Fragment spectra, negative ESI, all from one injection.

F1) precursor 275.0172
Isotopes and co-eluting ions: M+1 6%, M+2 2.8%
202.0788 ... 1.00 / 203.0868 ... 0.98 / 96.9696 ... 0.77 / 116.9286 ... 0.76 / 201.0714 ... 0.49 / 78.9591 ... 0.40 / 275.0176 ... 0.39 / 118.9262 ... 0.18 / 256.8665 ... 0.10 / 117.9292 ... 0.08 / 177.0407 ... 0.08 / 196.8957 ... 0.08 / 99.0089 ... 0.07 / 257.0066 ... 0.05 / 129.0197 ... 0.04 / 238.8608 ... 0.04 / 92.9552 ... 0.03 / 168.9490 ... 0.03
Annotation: Assigned ions: 257.0066 C6H10O9P-, 177.0407 C6H9O6-, 129.0197 C5H5O4-, 99.0089 C4H3O3-, 96.9696 H2O4P-, 78.9591 O3P-. Ion formula C6H12O10P-; adduct and structure open. Much of the strong signal is not assigned to this ion. RT 6.7 min. CE 30.

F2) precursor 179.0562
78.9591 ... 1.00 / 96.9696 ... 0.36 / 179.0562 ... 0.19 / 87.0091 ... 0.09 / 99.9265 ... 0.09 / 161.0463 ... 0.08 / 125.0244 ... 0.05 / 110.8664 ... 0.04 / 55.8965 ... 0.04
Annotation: Assigned ions: 161.0463 C6H9O5-, 125.0244 C6H5O3-, 87.0091 C3H3O3-. Ion formula probably C6H11O6-. Much of the strong signal is not assigned to this ion. The spectrum may be mixed. RT 6.7 min. CE 30.

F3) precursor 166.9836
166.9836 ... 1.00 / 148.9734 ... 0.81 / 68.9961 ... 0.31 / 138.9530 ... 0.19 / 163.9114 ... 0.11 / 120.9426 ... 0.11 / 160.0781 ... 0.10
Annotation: Mass differences fit H2O to 148.9734, C2H4 to 138.9530, C2H6O to 120.9426. No formula scored well. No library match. RT 6.7 min. CE 40.

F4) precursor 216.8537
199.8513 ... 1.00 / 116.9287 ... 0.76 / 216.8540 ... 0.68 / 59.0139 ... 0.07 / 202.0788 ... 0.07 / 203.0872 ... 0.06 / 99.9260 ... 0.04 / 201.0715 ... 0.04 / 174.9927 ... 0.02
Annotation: Likely inorganic or metal-containing ion. RT 6.6 min. CE 40.

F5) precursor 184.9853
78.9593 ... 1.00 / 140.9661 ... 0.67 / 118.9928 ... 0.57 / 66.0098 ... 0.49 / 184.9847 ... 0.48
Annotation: Ion formula probably C3H6O7P-. Much of the strong signal is not assigned to this ion. The spectrum may be mixed. RT 6.7 min. CE 50.

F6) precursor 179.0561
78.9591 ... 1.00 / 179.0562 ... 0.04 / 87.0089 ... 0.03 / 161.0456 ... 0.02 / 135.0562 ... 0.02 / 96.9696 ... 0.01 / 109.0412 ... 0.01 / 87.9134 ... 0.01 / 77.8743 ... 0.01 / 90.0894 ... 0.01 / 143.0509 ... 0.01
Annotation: Ion formula probably C6H11O6-. Much of the strong signal is not assigned to this ion. The spectrum may be mixed. RT 6.6 min. CE 30.

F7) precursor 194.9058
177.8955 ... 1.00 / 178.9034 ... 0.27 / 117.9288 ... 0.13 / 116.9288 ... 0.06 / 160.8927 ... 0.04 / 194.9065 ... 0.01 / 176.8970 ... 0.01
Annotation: Likely inorganic or metal-containing ion. RT 6.7 min. CE 40.

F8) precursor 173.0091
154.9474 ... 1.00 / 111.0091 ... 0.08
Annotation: Ion formula C6H5O6-; adduct and structure open. This scan alone may not settle the call. Much of the strong signal is not assigned to this ion. The spectrum may be mixed. RT 6.7 min. CE 40.

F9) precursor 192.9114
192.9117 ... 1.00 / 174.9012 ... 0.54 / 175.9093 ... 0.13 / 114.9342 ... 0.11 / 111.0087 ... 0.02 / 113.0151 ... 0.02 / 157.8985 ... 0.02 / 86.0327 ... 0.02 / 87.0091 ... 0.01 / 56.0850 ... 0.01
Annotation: Likely inorganic or metal-containing ion. RT 6.6 min. CE 40.

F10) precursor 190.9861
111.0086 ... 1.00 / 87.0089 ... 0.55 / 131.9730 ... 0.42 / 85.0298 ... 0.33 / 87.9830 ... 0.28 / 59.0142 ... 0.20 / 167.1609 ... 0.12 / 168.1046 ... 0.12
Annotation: Ranked ion formulas (unconfirmed): C5H4ClN2O4- (73% of fragment height). Top candidate: [M-H]- of C5H5ClN2O4. Under C5H4ClN2O4-: peaks explained: 111.0086 C5H3O3-, 87.0089 C3H3O3-, 59.0142 C2H3O2-. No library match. The spectrum may be mixed. RT 6.7 min. CE 40.

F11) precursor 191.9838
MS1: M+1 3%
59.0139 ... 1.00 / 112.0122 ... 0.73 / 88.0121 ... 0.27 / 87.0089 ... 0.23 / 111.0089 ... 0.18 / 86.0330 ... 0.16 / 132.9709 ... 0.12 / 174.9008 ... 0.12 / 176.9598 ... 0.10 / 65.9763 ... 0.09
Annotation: No formula scored well. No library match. RT 6.6 min. CE 40.

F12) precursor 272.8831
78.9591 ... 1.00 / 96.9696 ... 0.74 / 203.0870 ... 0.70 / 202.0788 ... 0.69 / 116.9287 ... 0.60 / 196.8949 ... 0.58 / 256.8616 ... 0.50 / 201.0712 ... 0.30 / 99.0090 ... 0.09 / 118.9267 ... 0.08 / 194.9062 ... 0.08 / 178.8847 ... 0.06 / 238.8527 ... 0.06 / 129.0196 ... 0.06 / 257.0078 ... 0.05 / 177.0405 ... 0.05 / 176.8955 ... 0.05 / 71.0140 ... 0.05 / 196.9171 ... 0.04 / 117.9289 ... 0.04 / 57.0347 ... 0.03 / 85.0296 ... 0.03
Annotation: No formula scored well. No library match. RT 6.6 min. CE 40.

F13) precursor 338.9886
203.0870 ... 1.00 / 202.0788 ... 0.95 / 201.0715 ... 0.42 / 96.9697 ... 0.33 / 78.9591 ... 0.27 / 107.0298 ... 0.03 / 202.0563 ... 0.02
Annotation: Assigned ions: 96.9697 H2O4P-, 78.9591 O3P-. Ion formula probably C6H13O12P2-. Much of the strong signal is not assigned to this ion. RT 6.7 min. CE 50.

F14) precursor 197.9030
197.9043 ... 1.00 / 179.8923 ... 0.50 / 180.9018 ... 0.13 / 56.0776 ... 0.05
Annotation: Likely inorganic or metal-containing ion. This scan alone may not settle the call. The spectrum may be mixed. RT 6.7 min. CE 40.

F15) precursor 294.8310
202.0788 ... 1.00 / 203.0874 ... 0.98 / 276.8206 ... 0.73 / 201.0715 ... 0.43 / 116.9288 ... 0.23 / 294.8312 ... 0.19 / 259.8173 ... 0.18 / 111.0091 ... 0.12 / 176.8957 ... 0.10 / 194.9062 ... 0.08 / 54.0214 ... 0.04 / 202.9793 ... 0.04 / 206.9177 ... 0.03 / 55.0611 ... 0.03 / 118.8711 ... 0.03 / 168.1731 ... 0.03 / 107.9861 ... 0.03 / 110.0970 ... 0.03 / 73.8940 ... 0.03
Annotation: Mass differences fit H2O to 276.8206. No formula scored well. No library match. RT 6.6 min. CE 40.

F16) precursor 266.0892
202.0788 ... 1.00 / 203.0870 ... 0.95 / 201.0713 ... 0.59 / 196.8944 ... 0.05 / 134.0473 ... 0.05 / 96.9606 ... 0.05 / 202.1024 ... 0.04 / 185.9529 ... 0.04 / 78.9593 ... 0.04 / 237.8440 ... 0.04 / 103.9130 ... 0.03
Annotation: Ion formula probably C10H12N5O4-. Much of the strong signal is not assigned to this ion. RT 6.6 min. CE 50.

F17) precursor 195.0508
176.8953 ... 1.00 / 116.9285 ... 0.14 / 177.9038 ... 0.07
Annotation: Ion formula probably C6H11O7-. The spectrum may be mixed. RT 6.6 min. CE 30.

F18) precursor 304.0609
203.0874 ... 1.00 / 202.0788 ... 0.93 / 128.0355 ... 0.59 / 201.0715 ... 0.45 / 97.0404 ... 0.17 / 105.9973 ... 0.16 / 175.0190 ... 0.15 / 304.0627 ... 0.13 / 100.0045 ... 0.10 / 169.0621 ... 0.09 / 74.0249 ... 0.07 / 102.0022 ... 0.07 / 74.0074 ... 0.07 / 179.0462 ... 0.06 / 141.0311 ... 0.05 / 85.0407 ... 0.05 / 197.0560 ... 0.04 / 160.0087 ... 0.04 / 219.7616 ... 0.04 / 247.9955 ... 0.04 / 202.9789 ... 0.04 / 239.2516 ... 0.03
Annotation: Mass differences fit C5H7NO3 to 175.0190. Ion C10H14N3O6S-, likely [M-H]- of C10H15N3O6S; structure open. Class: Carboxylic acids and derivatives. This scan alone may not settle the call. RT 6.6 min. CE 40.

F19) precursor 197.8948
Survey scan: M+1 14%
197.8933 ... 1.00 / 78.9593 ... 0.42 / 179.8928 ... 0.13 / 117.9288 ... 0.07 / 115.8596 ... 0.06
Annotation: Likely inorganic or metal-containing ion. RT 6.6 min. CE 40.

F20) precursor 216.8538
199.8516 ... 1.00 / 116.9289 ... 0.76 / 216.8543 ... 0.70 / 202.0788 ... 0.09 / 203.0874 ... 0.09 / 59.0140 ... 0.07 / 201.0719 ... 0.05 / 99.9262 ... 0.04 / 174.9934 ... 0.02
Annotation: Likely inorganic or metal-containing ion. This scan alone may not settle the call. RT 6.7 min. CE 40.

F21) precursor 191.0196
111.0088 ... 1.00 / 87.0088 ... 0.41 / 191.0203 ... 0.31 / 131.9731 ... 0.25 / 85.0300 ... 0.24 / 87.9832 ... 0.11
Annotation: Fragment formulas: 111.0088 C5H3O3-, 87.0088 C3H3O3-, 85.0300 C4H5O2-. [M-H]- of C6H8O7; probably Citric acid, O=C(O)CC(O)(CC(=O)O)C(=O)O or a near isomer. RT 6.7 min. CE 30.
Ranked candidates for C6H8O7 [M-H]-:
  Citric acid, O=C(O)CC(O)(CC(=O)O)C(=O)O: 0.48
  2-(dioxiran-3-ylmethyl)-2-hydroxybutanedioic acid, O=C(O)CC(O)(CC1OO1)C(=O)O: 0.09
  2-(1-hydroperoxyethenyl)-2-hydroxybutanedioic acid, C=C(OO)C(O)(CC(=O)O)C(=O)O: 0.05
  other: 0.38

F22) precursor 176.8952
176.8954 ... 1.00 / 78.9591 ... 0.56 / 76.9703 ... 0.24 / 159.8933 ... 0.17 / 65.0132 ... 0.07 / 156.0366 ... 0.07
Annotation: Likely inorganic or metal-containing ion. RT 6.6 min. CE 40.

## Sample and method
Acquired on: Thermo Orbitrap Exploris 120
Run type: pooled QC
This injection: chromatography: HILIC; Atlantis Premier BEH Z-HILIC Column (2.1 × 100 mm, 1.7 μm); material: Colon
Study: Metabolic Flux Analysis of Glycolysis and the Pentose Phosphate Pathway Using U-¹³C-Glucose Stable Isotope Tracing in WT type and TIGAR-knockout HIEC-6 cells
